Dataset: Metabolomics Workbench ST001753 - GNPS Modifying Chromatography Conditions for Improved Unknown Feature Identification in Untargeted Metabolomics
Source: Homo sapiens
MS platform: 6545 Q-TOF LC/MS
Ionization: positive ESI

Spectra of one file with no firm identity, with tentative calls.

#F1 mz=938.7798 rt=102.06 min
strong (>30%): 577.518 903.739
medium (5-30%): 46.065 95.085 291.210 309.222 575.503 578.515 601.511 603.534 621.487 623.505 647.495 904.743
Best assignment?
Losses from the precursor: H2O + NH3 to 903.739. Low-mass fragments fit 95.085 C7H11+, 46.065 C2H8N+.

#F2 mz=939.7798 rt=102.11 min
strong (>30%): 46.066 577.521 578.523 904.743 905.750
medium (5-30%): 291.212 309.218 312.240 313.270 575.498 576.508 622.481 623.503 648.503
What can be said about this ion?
Losses from the precursor: H2O + NH3 to 904.743. Low-mass fragments fit 46.066 C2H8N+.

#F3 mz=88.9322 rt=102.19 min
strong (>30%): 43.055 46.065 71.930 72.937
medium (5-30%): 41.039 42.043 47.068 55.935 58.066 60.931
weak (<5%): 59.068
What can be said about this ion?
Likely iron adduct ion: FeHO2+. Estimated probability 0.97.

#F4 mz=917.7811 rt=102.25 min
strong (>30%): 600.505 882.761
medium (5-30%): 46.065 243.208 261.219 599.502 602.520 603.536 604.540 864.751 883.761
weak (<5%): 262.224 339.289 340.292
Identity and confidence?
Best ion formula, uncertain: C57H105O8+.

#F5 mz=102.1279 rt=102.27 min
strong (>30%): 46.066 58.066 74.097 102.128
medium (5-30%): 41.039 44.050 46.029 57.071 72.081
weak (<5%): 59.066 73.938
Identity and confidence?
Losses from the precursor: C2H4 to 74.097, C4H8 to 46.066. [M+H]+ of C6H15N, probably Triethylamine, CCN(CC)CC. Likely class: Organonitrogen compounds. Estimated probability 0.80.
Ranked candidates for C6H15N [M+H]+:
Triethylamine, CCN(CC)CC (0.80)
none of these (0.20)

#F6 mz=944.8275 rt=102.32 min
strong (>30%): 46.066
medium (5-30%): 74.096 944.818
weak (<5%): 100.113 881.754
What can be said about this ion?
Low-mass fragments fit 74.096 C4H12N+, 46.066 C2H8N+.

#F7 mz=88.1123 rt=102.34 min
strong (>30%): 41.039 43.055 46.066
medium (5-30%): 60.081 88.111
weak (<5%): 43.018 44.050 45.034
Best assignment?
Losses from the precursor: C3H6 to 46.066, C2H7N to 43.055. Ion C5H14N+, likely [M+H]+ of C5H13N; structure open. Likely class: Organonitrogen compounds. Estimated probability 0.89.
Ranked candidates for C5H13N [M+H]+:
N-ethylpropan-1-amine, CCCNCC (0.16)
N,N-dimethylpropan-1-amine, CCCN(C)C (0.08)
N-ethylpropan-2-amine, CCNC(C)C (0.04)
methanidyl-methyl-propan-2-ylazanium, [CH2-][NH+](C)C(C)C (0.03)
none of these (0.69)

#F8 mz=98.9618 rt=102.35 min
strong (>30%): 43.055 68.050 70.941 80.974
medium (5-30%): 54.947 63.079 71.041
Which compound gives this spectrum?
Reads as inorganic or metal-containing ion. This scan alone may not settle the call. Estimated probability 0.75.

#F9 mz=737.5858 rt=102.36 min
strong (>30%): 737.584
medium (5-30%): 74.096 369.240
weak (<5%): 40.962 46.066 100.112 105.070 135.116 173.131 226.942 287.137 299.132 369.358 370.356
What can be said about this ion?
Low-mass fragments fit 135.116 C10H15+, 105.070 C8H9+, 100.112 C6H14N+, 74.096 C4H12N+, 46.066 C2H8N+.

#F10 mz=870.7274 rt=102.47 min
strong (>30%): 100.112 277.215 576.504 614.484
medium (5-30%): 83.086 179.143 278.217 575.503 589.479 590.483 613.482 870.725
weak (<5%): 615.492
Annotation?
Low-mass fragments fit 100.112 C6H14N+, 83.086 C6H11+.

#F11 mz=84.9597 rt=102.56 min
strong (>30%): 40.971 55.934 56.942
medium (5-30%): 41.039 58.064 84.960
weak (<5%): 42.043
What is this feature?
Reads as inorganic or metal-containing ion. Estimated probability 0.80.

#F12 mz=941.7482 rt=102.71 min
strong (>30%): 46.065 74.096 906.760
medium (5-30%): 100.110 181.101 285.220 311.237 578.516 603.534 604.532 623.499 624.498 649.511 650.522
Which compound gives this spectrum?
Low-mass fragments fit 74.096 C4H12N+, 46.065 C2H8N+.

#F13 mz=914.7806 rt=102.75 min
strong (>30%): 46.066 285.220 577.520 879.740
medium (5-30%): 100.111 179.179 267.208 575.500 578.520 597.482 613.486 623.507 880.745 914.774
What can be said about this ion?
Losses from the precursor: H2O + NH3 to 879.740. Best ion formula, uncertain: C57H104NO7+. Estimated probability 0.65.

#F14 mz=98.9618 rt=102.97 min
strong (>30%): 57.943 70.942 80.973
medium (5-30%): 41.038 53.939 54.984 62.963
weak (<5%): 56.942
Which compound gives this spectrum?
Reads as inorganic or metal-containing ion. Estimated probability 0.80.

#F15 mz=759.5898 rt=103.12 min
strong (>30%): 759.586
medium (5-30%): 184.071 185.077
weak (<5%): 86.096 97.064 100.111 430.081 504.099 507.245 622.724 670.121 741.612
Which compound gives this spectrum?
Low-mass fragments fit 100.111 C6H14N+, 86.096 C5H12N+.

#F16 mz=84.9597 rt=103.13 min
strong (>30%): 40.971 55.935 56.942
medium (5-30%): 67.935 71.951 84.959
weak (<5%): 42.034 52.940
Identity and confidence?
Reads as inorganic or metal-containing ion. Estimated probability 0.80.

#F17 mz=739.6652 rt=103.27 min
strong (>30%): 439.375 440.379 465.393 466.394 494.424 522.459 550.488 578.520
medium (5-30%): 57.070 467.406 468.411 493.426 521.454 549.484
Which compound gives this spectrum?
Low-mass fragments fit 57.070 C4H9+.

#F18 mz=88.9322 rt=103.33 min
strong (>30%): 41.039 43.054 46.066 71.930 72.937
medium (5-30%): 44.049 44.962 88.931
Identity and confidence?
Likely iron adduct ion: FeHO2+. Estimated probability 0.97.

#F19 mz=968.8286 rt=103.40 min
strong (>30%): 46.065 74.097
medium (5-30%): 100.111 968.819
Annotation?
Low-mass fragments fit 100.111 C6H14N+, 74.097 C4H12N+, 46.065 C2H8N+.

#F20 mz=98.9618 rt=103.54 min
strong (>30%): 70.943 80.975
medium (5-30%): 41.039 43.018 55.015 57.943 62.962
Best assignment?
Reads as inorganic or metal-containing ion. Estimated probability 0.80.

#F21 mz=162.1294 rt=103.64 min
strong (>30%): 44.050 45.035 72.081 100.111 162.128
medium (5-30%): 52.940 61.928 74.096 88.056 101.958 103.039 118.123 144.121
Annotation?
Low-mass fragments fit 100.111 C6H14N+, 74.096 C4H12N+, 44.050 C2H6N+.

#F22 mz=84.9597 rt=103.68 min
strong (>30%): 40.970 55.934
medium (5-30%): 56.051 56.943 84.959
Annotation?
Reads as inorganic or metal-containing ion. Estimated probability 0.80.

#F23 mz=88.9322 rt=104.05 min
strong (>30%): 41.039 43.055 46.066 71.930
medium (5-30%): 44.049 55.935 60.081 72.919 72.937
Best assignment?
Likely iron adduct ion: FeHO2+. Estimated probability 0.97.

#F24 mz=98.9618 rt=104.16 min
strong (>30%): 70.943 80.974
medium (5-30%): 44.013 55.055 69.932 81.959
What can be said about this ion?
Reads as inorganic or metal-containing ion. Estimated probability 0.80.

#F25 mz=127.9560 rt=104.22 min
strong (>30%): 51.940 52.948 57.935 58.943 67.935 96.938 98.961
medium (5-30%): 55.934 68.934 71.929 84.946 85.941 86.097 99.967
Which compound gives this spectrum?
Reads as inorganic or metal-containing ion. Estimated probability 0.80.

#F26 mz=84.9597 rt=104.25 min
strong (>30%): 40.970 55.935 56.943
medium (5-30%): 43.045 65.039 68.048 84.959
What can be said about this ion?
Reads as inorganic or metal-containing ion. Estimated probability 0.80.

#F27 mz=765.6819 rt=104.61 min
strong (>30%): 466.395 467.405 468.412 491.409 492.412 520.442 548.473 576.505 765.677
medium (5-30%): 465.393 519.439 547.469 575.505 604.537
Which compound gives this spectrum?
Not annotated.

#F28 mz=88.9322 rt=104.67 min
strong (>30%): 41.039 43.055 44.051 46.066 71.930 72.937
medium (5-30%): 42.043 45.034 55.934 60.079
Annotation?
Likely iron adduct ion: FeHO2+. Estimated probability 0.97.

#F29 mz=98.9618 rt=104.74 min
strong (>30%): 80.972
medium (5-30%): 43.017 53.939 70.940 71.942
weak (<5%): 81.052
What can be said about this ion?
Reads as inorganic or metal-containing ion. Estimated probability 0.80.
